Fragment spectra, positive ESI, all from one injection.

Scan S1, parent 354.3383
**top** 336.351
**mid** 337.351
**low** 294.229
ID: Tentative composition C22H44NO2+. Some main peaks are unassigned, so the spectrum may be mixed. Retention time: 663 s.

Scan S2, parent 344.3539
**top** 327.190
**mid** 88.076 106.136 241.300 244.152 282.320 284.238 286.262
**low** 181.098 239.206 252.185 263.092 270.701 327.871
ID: Tentative composition C21H46NO2+. Some main peaks are unassigned, so the spectrum may be mixed. Retention time: 666 s.

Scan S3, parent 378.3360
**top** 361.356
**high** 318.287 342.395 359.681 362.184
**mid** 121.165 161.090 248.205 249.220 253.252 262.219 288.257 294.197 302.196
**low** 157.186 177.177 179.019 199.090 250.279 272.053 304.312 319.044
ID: Ion formula C22H45NNaO2+; adduct and structure open. This ion alone may not settle the call. Some main peaks are unassigned, so the spectrum may be mixed. Retention time: 666 s.

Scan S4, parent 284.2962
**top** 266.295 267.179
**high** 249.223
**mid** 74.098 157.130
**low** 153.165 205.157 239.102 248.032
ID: Tentative composition C18H38NO+. Some main peaks are unassigned, so the spectrum may be mixed. Retention time: 667 s.

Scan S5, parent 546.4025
**top** 133.087 291.233 [C19H31O2+]
**high** 121.065 [C8H9O+] 165.092 [C10H13O2+] 177.113 247.207 [C17H27O+]
**mid** 128.955 147.082 [C10H11O+] 209.118 [C12H17O3+] 323.953 403.234 [C20H35O8+]
**low** 90.999 132.896 137.064 166.997 204.141 205.145 [C10H21O4+] 231.033 232.292 262.283 276.072 281.166 286.726 335.259 443.798 504.490 516.604
ID: [M+NH4]+ of C29H52O8; a weak lead is CCCCCCCCCc1ccc(OCCOCCOCCOCCOCCOCCOCCO)cc1 or something close to it. Retention time: 670 s.
Possible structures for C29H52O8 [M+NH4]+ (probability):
  CCCCCCCCCc1ccc(OCCOCCOCCOCCOCCOCCOCCO)cc1 (21%)
  CCCCCCC(C)(C)c1ccc(OCCOCCOCCOCCOCCOCCOCCO)cc1 (17%)
  none of these (62%)

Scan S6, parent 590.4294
**top** 133.087 291.233 [C19H31O2+]
**high** 165.092 [C10H13O2+] 247.207 [C17H27O+]
**mid** 121.066 [C8H9O+] 177.113 209.119 273.224
**low** 102.867 123.006 131.072 [C6H11O3+] 147.081 [C10H11O+] 193.000 193.124 [C12H17O2+] 212.007 227.757 271.155 [C14H23O5+] 506.289 534.955
ID: [M+NH4]+ of C31H56O9; a weak lead is CCCCCCCCCc1ccc(OCCOCCOCCOCCOCCOCCOCCOCCO)cc1 or something close to it. Retention time: 671 s.
Possible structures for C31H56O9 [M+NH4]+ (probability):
  CCCCCCCCCc1ccc(OCCOCCOCCOCCOCCOCCOCCOCCO)cc1 (34%)
  CCC(C)CCC(CC)c1ccc(OCCOCCOCCOCCOCCOCCOCCOCCO)cc1 (4%)
  CCCCCCC(C)(C)c1ccc(OCCOCCOCCOCCOCCOCCOCCOCCO)cc1 (4%)
  CCCCC(CCCC)c1ccc(OCCOCCOCCOCCOCCOCCOCCOCCO)cc1 (3%)
  none of these (55%)

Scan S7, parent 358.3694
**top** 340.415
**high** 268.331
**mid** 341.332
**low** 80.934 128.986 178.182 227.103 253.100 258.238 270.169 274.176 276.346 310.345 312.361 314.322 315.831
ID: Ion formula C22H48NO2+; adduct and structure open. Retention time: 673 s.

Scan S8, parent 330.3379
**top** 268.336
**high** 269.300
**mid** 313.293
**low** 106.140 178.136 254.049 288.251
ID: Ion formula C20H44NO2+; adduct and structure open. This scan alone may not settle the call. Retention time: 675 s.

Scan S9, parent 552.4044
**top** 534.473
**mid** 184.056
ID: Tentative composition C28H59NO7P+. This scan alone may not settle the call. Some main peaks are unassigned, so the spectrum may be mixed. Retention time: 677 s.

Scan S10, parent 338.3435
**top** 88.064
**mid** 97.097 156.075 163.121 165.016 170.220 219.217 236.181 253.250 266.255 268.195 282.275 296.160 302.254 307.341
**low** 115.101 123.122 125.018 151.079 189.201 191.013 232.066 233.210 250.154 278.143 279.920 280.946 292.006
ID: Tentative composition C22H44NO+. This scan alone may not settle the call. Some main peaks are unassigned, so the spectrum may be mixed. Retention time: 682 s.

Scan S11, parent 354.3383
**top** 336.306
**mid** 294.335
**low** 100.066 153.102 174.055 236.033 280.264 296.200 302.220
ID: Tentative composition C22H44NO2+. Some main peaks are unassigned, so the spectrum may be mixed. Retention time: 684 s.

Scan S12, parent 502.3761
**top** 133.087
**high** 121.065 [C8H9O+] 165.092 [C10H13O2+] 247.207 [C17H27O+] 291.233
**mid** 147.081 [C10H11O+] 177.113 209.118 [C12H17O3+] 264.271 [C18H34N+] 359.209 [C18H31O7+] 459.286
**low** 135.147 137.984 254.966 305.744 435.037
ID: [M+NH4]+ of C27H48O7; a weak lead is CCCCCCCCCc1ccc(OCCOCCOCCOCCOCCOCCO)cc1 or something close to it. Class: Benzene and substituted derivatives. Retention time: 684 s.
Possible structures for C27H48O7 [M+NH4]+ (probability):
  CCCCCCCCCc1ccc(OCCOCCOCCOCCOCCOCCO)cc1 (37%)
  CCCCCCC(C)(C)c1ccc(OCCOCCOCCOCCOCCOCCO)cc1 (29%)
  CCC(C)CCC(CC)c1ccc(OCCOCCOCCOCCOCCOCCO)cc1 (4%)
  none of these (30%)

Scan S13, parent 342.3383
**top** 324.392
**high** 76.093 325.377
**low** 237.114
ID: Tentative composition C21H44NO2+. Some main peaks are unassigned, so the spectrum may be mixed. Retention time: 687 s.

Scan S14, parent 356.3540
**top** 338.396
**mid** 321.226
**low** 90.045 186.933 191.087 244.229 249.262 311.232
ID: Ion formula C22H46NO2+; adduct and structure open. Some main peaks are unassigned, so the spectrum may be mixed. Retention time: 688 s.

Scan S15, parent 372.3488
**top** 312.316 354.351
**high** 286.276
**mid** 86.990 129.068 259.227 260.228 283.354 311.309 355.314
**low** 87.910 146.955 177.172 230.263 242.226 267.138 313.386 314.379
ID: Tentative composition C22H46NO3+. Some main peaks are unassigned, so the spectrum may be mixed. Retention time: 689 s.

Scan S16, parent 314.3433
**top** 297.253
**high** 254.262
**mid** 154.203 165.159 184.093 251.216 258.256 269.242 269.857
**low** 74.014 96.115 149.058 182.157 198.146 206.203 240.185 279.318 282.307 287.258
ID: Tentative composition C20H44NO+. This scan alone may not settle the call. Some main peaks are unassigned, so the spectrum may be mixed. Retention time: 689 s.

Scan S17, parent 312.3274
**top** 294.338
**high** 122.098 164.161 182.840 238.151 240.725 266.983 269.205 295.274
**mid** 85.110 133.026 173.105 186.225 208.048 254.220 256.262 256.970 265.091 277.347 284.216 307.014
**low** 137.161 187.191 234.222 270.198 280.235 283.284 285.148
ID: Tentative composition C20H42NO+. Some main peaks are unassigned, so the spectrum may be mixed. Retention time: 692 s.

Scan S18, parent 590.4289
**top** 133.087 291.233 [C19H31O2+]
**high** 165.092 [C10H13O2+] 177.113 247.207 [C17H27O+]
**mid** 121.066 [C8H9O+] 147.082 209.120
**low** 99.071 106.972 117.845 126.990 195.988 260.994 277.187 288.999 339.044 459.771 511.779 571.163
ID: [M+NH4]+ of C31H56O9; a weak lead is CCCCCCCCCc1ccc(OCCOCCOCCOCCOCCOCCOCCOCCO)cc1 or something close to it. Retention time: 692 s.
Possible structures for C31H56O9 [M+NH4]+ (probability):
  CCCCCCCCCc1ccc(OCCOCCOCCOCCOCCOCCOCCOCCO)cc1 (34%)
  CCC(C)CCC(CC)c1ccc(OCCOCCOCCOCCOCCOCCOCCOCCO)cc1 (4%)
  CCCCCCC(C)(C)c1ccc(OCCOCCOCCOCCOCCOCCOCCOCCO)cc1 (4%)
  CCCCC(CCCC)c1ccc(OCCOCCOCCOCCOCCOCCOCCOCCO)cc1 (3%)
  none of these (55%)

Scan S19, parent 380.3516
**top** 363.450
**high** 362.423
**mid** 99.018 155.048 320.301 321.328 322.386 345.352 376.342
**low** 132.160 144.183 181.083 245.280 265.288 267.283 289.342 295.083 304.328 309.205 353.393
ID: Tentative composition C22H47NNaO2+. This ion alone may not settle the call. Some main peaks are unassigned, so the spectrum may be mixed. Retention time: 694 s.

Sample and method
Sample origin: Homo sapiens
Mass spectrometer: LTQ Orbitrap Velos
Run details: treatment: viral protein orf10 plasmid; strain: HEK293T; time: 48 h; material: cells
Study: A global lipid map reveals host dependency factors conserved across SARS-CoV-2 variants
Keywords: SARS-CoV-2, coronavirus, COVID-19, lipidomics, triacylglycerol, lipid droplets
